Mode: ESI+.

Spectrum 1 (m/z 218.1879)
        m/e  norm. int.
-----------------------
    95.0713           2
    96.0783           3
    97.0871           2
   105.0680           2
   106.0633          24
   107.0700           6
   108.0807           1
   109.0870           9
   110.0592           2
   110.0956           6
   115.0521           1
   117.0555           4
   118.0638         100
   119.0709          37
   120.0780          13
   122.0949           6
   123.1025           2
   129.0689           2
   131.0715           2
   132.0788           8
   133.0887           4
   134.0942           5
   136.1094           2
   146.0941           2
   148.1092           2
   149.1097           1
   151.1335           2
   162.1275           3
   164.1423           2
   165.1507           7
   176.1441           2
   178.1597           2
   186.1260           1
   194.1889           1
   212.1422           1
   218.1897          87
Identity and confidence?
Likely formula C15H23N ([M+H]+, ion C15H24N+). Estimated probability 0.84. tR 507 s.
Peak formulas, by exact mass: m/z 218.1897 C15H24N+ precursor | m/z 134.0942 C9H12N+ (C6H12 lost) | m/z 132.0788 C9H10N+ (C6H14 lost) | m/z 122.0949 C8H12N+ (C7H12 lost) | m/z 120.0780 C8H10N+ (C7H14 lost) | m/z 118.0638 C8H8N+ (C7H16 lost) | m/z 110.0956 C7H12N+ (C8H12 lost) | m/z 106.0633 C7H8N+ (C8H16 lost)
Structure candidates for C15H23N [M+H]+, most likely first: 2-[(E)-dec-1-enyl]pyridine, CCCCCCCCC=Cc1ccccn1 21% | 2,6-Decamethylene pyridine, c1cc2nc(c1)CCCCCCCCCC2 4% | other 75%

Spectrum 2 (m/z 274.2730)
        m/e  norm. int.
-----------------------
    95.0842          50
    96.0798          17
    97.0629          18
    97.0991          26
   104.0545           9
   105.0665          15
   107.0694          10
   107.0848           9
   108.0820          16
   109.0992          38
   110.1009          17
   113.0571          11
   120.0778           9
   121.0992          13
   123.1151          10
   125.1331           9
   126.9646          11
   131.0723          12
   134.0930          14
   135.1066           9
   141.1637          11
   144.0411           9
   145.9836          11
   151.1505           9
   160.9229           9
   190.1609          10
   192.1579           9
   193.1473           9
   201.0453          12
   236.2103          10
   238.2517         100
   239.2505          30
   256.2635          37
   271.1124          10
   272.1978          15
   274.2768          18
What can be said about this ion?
Best ion formula, uncertain: C16H36NO2+. Estimated probability 0.80. tR 509 s.
Peak formulas, by exact mass: m/z 256.2635 C16H34NO+ (H2O lost) | m/z 238.2517 C16H32N+ (2 H2O lost) | m/z 141.1637 C10H21+ (C6H15NO2 lost) | m/z 123.1151 C9H15+ (C7H21NO2 lost) | m/z 121.0992 C9H13+ (C7H23NO2 lost) | m/z 109.0992 C8H13+ (C8H23NO2 lost) | m/z 107.0848 C8H11+ (C8H25NO2 lost) | m/z 97.0991 C7H13+ (C9H23NO2 lost) | m/z 97.0629 C6H9O+ (C10H27NO lost) | m/z 96.0798 C6H10N+ (C10H26O2 lost) | m/z 95.0842 C7H11+ (C9H25NO2 lost)

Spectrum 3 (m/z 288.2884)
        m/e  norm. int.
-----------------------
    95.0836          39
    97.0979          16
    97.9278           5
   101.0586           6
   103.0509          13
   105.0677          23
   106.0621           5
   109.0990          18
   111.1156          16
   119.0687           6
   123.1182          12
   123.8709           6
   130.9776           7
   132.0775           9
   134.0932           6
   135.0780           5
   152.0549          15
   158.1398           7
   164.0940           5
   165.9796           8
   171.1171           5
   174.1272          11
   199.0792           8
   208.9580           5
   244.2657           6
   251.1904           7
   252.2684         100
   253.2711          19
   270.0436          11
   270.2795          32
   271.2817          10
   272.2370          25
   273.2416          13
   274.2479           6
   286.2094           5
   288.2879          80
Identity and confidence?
Best ion formula, uncertain: C17H38NO2+. Estimated probability 0.80. tR 536 s.
Peak formulas, by exact mass: m/z 288.2879 C17H38NO2+ precursor | m/z 270.2795 C17H36NO+ (H2O lost) | m/z 252.2684 C17H34N+ (2 H2O lost) | m/z 111.1156 C8H15+ (C9H23NO2 lost) | m/z 109.0990 C8H13+ (C9H25NO2 lost) | m/z 101.0586 C5H9O2+ (C12H29N lost) | m/z 95.0836 C7H11+ (C10H27NO2 lost)

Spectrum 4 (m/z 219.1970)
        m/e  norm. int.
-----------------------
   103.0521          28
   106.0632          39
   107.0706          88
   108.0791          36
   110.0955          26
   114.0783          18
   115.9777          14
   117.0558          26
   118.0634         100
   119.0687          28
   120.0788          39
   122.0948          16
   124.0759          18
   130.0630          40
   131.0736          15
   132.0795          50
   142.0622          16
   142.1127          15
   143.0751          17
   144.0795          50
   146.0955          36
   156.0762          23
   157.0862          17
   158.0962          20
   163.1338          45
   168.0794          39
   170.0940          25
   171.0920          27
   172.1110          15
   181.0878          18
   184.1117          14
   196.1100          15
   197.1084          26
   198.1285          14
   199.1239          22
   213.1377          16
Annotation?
Precursor loses C4H8 to 163.1338. tR 566 s.

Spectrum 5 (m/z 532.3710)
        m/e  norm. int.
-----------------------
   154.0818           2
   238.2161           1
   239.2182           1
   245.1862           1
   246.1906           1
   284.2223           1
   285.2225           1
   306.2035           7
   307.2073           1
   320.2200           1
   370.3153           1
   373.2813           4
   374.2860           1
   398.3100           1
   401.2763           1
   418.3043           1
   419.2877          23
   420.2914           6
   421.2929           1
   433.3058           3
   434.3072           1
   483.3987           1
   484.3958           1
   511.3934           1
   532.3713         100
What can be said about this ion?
Best ion formula, uncertain: C28H51N3NaO5+. Estimated probability 0.60. tR 682 s.
Peak formulas, by exact mass: m/z 532.3713 C28H51N3NaO5+ precursor | m/z 433.3058 C25H41N2O4+ (C3H10NNaO lost)

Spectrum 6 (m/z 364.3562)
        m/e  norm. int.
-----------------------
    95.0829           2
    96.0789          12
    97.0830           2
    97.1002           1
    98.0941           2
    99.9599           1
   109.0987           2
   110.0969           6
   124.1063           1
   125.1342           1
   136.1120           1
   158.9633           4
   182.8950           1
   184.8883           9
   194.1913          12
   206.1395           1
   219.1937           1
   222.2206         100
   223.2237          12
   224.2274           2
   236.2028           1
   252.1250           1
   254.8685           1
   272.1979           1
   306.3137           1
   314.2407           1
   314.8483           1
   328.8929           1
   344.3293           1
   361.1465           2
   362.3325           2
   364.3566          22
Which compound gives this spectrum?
Ranked ion formulas (unconfirmed): C24H46NO+ 0.79. If right, neutral C24H45NO, [M+H]+. Assuming C24H46NO+: peaks explained: 222.2206 C15H28N+, 110.0969 C7H12N+, 96.0789 C6H10N+. tR 738 s.

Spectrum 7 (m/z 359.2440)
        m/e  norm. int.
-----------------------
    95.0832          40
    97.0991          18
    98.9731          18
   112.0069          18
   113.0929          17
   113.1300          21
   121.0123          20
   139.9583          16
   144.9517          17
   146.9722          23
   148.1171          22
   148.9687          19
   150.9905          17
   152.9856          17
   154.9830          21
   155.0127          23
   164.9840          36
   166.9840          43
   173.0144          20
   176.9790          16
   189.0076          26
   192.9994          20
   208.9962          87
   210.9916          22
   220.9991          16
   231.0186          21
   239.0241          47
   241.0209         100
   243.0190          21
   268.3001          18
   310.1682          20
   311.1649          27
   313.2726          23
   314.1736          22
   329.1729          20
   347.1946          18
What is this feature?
Small ions: 113.1300 C8H17+, 97.0991 C7H13+. tR 746 s.

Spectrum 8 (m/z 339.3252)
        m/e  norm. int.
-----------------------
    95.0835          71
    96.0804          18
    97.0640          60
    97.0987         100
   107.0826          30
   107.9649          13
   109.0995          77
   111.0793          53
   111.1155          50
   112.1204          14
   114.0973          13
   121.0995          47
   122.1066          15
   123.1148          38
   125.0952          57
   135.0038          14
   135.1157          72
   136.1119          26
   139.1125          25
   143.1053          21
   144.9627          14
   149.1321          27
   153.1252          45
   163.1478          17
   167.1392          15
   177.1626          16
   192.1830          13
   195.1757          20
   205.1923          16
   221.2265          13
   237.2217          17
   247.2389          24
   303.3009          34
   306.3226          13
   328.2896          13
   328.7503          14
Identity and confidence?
Likely formula C22H42O2 ([M+H]+, ion C22H43O2+). Estimated probability 0.70. tR 780 s.
Peak formulas, by exact mass: m/z 303.3009 C22H39+ (2 H2O lost) | m/z 221.2265 C16H29+ (C6H14O2 lost) | m/z 177.1626 C13H21+ (C9H22O2 lost) | m/z 163.1478 C12H19+ (C10H24O2 lost) | m/z 153.1252 C10H17O+ (C12H26O lost) | m/z 149.1321 C11H17+ (C11H26O2 lost) | m/z 143.1053 C8H15O2+ (C14H28 lost) | m/z 135.1157 C10H15+ | m/z 125.0952 C8H13O+ | m/z 123.1148 C9H15+ | m/z 121.0995 C9H13+ | m/z 111.1155 C8H15+ | m/z 111.0793 C7H11O+ | m/z 109.0995 C8H13+ | m/z 107.0826 C8H11+ | m/z 97.0987 C7H13+ | m/z 97.0640 C6H9O+ | m/z 95.0835 C7H11+

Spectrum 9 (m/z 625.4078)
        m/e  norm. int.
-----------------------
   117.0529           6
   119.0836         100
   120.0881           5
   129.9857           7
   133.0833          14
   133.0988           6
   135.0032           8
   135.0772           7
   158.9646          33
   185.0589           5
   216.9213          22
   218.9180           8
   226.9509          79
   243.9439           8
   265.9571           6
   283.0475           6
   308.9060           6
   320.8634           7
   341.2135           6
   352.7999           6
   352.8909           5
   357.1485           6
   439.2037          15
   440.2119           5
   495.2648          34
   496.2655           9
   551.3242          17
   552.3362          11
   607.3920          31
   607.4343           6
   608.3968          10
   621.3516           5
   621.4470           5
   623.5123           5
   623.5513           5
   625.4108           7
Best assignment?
Precursor loses H2O to 607.3920. Small ions: 117.0529 C5H9O3+. tR 878 s.

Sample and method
Species: Xenorhabdus
Acquired on: impact
Preparation in this study: Bacterial culture extracts analysed by UPLC-HRMS on a Bruker impact QTOF instrument.
Title: Xenorhabdus Photorhabdus GoetheUni
Repository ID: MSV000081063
